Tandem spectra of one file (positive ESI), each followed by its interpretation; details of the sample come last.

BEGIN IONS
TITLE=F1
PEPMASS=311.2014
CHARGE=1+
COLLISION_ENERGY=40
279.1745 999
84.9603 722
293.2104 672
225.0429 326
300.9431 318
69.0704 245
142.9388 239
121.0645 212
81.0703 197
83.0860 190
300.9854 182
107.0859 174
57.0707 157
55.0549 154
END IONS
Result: Best ion formula, uncertain: C21H27O2+. This spectrum alone may not be enough to confirm it. The spectrum may be mixed. Elutes at 7.1 min.

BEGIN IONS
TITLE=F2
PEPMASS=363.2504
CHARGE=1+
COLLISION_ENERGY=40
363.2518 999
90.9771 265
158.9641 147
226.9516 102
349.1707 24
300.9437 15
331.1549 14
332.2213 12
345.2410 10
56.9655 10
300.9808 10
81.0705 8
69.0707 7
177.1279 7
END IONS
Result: Composition C20H36NaO4+; not identified further. Another ion of the same compound would help confirm this. Elutes at 7.1 min.

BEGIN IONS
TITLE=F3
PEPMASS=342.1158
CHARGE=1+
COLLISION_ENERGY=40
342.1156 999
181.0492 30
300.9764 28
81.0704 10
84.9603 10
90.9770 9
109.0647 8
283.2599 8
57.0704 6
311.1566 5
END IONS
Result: Low-mass fragments fit 81.0704 C6H9+, 57.0704 C4H9+. Elutes at 7.1 min.

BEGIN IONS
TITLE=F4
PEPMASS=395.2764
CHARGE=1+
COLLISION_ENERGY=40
395.2783 999 C21H40NaO5+ precursor
363.2520 163 C20H36NaO4+ (loss of CH4O)
377.2332 78
109.1015 26 C8H13+
81.0704 25 C6H9+
300.9748 24
93.0706 21 C7H9+
95.0861 21 C7H11+
335.2539 17
300.9402 16
364.2482 15
69.0703 15 C5H9+
159.1172 15 C12H15+
133.1019 15 C10H13+
END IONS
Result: Best ion formula, uncertain: C21H40NaO5+. Estimated probability 0.51. Elutes at 7.1 min.

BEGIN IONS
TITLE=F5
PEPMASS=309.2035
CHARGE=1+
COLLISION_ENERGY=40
309.2052 999 C16H30NaO4+ precursor
70.0406 164
215.8911 90
81.0708 88 C6H9+
277.1808 82
69.0706 63 C5H9+
277.2186 63
55.0551 58 C4H7+
291.1971 55
95.0858 55 C7H11+
67.0548 52 C5H7+
215.8520 50
137.0601 48 C8H9O2+
93.0704 40 C7H9+
END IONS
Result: Best ion formula, uncertain: C16H30NaO4+. This spectrum alone may not be enough to confirm it. Estimated probability 0.82. The spectrum may be mixed. Elutes at 7.1 min.

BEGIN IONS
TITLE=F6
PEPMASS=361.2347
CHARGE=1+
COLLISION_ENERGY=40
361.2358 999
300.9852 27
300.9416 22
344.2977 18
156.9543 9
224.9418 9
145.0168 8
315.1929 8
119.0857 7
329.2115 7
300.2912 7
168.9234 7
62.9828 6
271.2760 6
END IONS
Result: Best ion formula, uncertain: C20H34NaO4+. Another ion of the same compound would help confirm this. Elutes at 7.1 min.

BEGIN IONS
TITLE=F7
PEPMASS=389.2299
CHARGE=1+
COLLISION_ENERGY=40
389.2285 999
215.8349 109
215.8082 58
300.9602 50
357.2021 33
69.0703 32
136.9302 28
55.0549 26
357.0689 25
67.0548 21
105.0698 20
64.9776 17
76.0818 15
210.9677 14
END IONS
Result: Low-mass fragments fit 105.0698 C8H9+, 69.0703 C5H9+, 67.0548 C5H7+, 55.0549 C4H7+. Elutes at 7.1 min.

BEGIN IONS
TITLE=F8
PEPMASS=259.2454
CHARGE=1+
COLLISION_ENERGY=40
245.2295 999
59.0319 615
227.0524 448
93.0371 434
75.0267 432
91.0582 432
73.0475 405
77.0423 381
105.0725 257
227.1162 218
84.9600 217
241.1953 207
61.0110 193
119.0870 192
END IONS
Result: Unassigned. The spectrum may be mixed. Elutes at 7.1 min.

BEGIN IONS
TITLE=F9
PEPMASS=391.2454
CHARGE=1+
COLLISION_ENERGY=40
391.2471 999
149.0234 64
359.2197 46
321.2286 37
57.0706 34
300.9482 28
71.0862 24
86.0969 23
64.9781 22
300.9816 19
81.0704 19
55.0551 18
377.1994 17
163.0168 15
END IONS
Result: Neutral losses: CH4O to 359.2197. Low-mass fragments fit 86.0969 C5H12N+, 81.0704 C6H9+, 71.0862 C5H11+, 57.0706 C4H9+, 55.0551 C4H7+. Elutes at 7.1 min.

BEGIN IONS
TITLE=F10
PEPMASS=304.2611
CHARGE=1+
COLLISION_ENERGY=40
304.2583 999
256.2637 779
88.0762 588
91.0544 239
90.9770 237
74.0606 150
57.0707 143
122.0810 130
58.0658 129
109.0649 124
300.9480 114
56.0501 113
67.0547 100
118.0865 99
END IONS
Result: Low-mass fragments fit 122.0810 C4H12NO3+, 118.0865 C5H12NO2+, 91.0544 C7H7+, 88.0762 C4H10NO+, 74.0606 C3H8NO+, 67.0547 C5H7+, 58.0658 C3H8N+, 57.0707 C4H9+, 56.0501 C3H6N+. Formula candidates: C18H35NNaO+ (80% of fragment height). The spectrum may be mixed. Elutes at 7.1 min.

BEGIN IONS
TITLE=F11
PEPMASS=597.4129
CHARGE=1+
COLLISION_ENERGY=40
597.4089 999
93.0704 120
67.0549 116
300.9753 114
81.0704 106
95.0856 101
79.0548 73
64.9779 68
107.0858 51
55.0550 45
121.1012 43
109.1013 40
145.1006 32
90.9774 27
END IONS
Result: Low-mass fragments fit 121.1012 C9H13+, 109.1013 C8H13+, 107.0858 C8H11+, 95.0856 C7H11+, 93.0704 C7H9+, 81.0704 C6H9+, 79.0548 C6H7+, 67.0549 C5H7+, 55.0550 C4H7+. Formula candidates: C30H62O9P+ (66% of fragment height). Elutes at 7.1 min.

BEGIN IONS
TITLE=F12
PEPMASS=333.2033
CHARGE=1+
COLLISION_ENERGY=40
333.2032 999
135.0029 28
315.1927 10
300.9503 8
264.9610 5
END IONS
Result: Best ion formula, uncertain: C18H30NaO4+. This scan alone may not settle the call. Elutes at 7.1 min.

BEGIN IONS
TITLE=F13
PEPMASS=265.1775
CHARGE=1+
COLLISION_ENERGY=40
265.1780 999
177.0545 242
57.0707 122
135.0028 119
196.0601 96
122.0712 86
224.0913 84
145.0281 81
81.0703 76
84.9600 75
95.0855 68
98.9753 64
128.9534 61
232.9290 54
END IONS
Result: Best ion formula, uncertain: C14H26NaO3+. This scan alone may not settle the call. Elutes at 7.1 min.

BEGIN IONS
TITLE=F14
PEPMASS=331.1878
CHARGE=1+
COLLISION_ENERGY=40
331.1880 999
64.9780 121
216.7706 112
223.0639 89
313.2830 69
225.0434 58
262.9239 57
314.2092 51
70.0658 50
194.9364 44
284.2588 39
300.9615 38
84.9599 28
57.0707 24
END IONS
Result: Low-mass fragments fit 70.0658 C4H8N+, 57.0707 C4H9+. Elutes at 7.1 min.

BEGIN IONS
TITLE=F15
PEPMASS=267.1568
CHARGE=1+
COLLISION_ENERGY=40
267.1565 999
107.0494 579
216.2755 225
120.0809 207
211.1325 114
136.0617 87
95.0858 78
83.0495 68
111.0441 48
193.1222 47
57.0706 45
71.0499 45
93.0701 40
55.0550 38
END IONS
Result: Low-mass fragments fit 120.0809 C8H10N+, 95.0858 C7H11+, 83.0495 C5H7O+, 71.0499 C4H7O+, 57.0706 C4H9+, 55.0550 C4H7+. The spectrum may be mixed. Elutes at 7.1 min.

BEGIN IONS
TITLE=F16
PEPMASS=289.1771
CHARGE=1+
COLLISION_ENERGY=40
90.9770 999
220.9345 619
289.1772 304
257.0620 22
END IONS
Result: Best ion formula, uncertain: C16H26NaO3+. Another ion of the same compound would help confirm this. Some main peaks are unassigned, so the spectrum may be mixed. The spectrum may be mixed. Elutes at 7.1 min.

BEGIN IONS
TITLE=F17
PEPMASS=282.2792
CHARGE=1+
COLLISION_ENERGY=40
282.2791 999 C18H36NO+ precursor
275.1230 420
69.0706 217 C5H9+
214.9254 216
83.0862 207 C6H11+
265.2525 172 C18H33O+ (loss of NH3)
97.1016 167 C7H13+
57.0706 162 C4H9+
247.2420 150 C18H31+ (loss of H2O + NH3)
55.0551 146 C4H7+
250.1780 133
266.1169 118
95.0860 115 C7H11+
81.0705 112 C6H9+
END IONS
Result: Composition C18H36NO+; not identified further. Estimated probability 1.00. The spectrum may be mixed. Elutes at 7.1 min.

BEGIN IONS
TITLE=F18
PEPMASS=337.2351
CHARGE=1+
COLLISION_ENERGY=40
337.2366 999 C18H34NaO4+ precursor
300.9686 134
67.0546 90 C5H7+
81.0703 87 C6H9+
95.0858 84 C7H11+
END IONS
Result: Composition C18H34NaO4+; not identified further. Another ion of the same compound would help confirm this. Estimated probability 0.97. The spectrum may be mixed. Elutes at 7.1 min.

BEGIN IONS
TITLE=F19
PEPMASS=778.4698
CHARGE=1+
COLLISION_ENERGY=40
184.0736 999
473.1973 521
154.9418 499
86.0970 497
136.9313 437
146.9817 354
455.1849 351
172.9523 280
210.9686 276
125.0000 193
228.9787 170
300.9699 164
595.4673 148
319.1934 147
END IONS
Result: Low-mass fragments fit 86.0970 C5H12N+. Elutes at 7.1 min.

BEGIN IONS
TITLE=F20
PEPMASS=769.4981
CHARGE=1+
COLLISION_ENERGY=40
769.5005 999 C40H75NaO10P+ precursor
433.2337 421 C19H39NaO7P+
457.2311 377
195.0036 321 C3H9NaO6P+
313.2748 302 C19H37O3+
67.0548 230 C5H7+
81.0703 211 C6H9+
300.9783 175
95.0859 155 C7H11+
120.9662 142
109.1014 131 C8H13+
57.0706 127 C4H9+
337.2746 118 C21H37O3+
69.0703 113 C5H9+
END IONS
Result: Best ion formula, uncertain: C40H75NaO10P+. Estimated probability 0.54. Elutes at 7.1 min.

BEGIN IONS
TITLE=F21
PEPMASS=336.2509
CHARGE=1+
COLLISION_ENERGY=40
336.2538 999 C18H35NNaO3+ precursor
81.0704 15 C6H9+
67.0547 15 C5H7+
194.1155 12 C9H17NNaO2+
95.0857 11 C7H11+
64.9779 11
180.0997 10 C8H15NNaO2+
69.0704 9 C5H9+
322.0527 9
218.8694 8
300.9499 7
90.9771 7
300.9884 6
93.0699 6 C7H9+
END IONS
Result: Best ion formula, uncertain: C18H35NNaO3+. This spectrum alone may not be enough to confirm it. Estimated probability 0.56. Elutes at 7.1 min.

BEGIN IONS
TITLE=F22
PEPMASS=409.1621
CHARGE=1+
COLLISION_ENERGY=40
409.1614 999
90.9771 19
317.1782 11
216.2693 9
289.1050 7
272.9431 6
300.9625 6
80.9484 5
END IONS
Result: Best ion formula, uncertain: C22H26NaO6+. This scan alone may not settle the call. Elutes at 7.1 min.

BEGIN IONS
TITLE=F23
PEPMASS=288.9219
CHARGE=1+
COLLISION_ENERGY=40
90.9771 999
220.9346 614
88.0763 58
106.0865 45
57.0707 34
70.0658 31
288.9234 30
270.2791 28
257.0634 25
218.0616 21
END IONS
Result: Reads as inorganic or metal-containing ion. Estimated probability 0.80. Elutes at 7.1 min.

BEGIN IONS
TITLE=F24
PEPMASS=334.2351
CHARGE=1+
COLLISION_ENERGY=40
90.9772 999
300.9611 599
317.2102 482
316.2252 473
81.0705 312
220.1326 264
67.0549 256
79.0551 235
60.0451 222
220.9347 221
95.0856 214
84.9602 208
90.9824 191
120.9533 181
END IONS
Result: Neutral losses: NH3 to 317.2102, H2O to 316.2252. Low-mass fragments fit 95.0856 C7H11+, 81.0705 C6H9+, 79.0551 C6H7+, 67.0549 C5H7+, 60.0451 C2H6NO+. Elutes at 7.1 min.

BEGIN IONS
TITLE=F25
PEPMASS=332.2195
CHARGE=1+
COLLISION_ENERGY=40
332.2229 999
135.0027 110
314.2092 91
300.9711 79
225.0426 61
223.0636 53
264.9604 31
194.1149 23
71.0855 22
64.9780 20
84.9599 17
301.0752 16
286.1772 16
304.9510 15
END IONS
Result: Reads as metal adduct ion. This scan alone may not settle the call. Estimated probability 0.80. Elutes at 7.1 min.

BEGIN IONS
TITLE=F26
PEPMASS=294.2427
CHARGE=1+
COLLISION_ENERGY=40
90.9772 999
277.2165 764 C18H29O2+ (loss of NH3)
158.9642 464
81.0705 354 C6H9+
95.0858 332 C7H11+
93.0703 290 C7H9+
67.0551 257 C5H7+
121.1015 231 C9H13+
120.0809 219 C8H10N+
226.9511 207
84.9604 195
79.0544 191 C6H7+
55.0547 182 C4H7+
135.1158 175
END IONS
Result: Best ion formula, uncertain: C18H32NO2+. Estimated probability 0.59. The spectrum may be mixed. Elutes at 7.1 min.

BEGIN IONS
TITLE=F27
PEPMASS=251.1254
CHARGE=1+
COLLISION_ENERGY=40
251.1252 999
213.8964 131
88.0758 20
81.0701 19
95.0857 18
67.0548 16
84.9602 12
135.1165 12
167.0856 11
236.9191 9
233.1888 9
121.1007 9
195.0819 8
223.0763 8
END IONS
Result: Composition C12H20NaO4+; not identified further. This scan alone may not settle the call. Elutes at 7.1 min.

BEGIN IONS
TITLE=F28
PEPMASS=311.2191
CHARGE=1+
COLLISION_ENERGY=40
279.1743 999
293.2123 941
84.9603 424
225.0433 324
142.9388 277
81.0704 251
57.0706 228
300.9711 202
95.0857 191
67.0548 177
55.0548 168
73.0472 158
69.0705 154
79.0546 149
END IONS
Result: Low-mass fragments fit 95.0857 C7H11+, 81.0704 C6H9+, 79.0546 C6H7+, 69.0705 C5H9+, 67.0548 C5H7+, 57.0706 C4H9+, 55.0548 C4H7+. The spectrum may be mixed. Elutes at 7.1 min.

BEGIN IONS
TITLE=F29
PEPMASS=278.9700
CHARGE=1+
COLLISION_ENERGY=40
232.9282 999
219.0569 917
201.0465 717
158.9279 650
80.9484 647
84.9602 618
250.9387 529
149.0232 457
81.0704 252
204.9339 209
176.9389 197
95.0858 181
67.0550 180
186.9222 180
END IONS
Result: Neutral losses: C2H4 to 250.9387, C2H6O to 232.9282. Low-mass fragments fit 67.0550 C5H7+. The spectrum may be mixed. Elutes at 7.1 min.

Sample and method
Sample origin: Triticum aestivum
Instrument: Thermo Q Exactive HF-X Orbitrap
Material: grain
Method: positive polarity, C18
Strain: Zhengmai 7698
Extract: 80% methanol
Sample: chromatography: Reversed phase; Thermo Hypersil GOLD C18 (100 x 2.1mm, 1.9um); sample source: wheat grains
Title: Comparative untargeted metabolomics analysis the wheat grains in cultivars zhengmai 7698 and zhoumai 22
